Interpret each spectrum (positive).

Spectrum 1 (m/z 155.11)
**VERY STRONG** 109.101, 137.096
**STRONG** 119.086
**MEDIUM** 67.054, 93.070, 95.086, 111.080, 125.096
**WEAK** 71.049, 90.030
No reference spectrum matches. Formula: undetermined. Retention 1.5 min.

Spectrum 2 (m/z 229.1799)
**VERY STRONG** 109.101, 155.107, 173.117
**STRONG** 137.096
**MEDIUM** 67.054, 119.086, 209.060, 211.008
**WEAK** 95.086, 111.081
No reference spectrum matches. Formula: undetermined. Low-mass fragments fit 173.117 C9H17O3+, 155.107 C9H15O2+, 109.101 C8H13+, 67.054 C5H7+. Retention 1.5 min.

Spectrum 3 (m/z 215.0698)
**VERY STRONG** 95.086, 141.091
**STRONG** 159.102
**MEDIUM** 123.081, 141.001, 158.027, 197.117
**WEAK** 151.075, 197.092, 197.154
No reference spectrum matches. Formula: undetermined. Low-mass fragments fit 141.091 C8H13O2+, 95.086 C7H11+. Retention 1.4 min.

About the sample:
Study organism: Bacteria
Instrument: LTQ Orbitrap
Sample: medium: ISP-2 broth with sea salt; method: LTQ Orbitrap positive mode; material: fermentation extract (cells and resin, ethyl acetate); strain: isolate KP043
Dataset: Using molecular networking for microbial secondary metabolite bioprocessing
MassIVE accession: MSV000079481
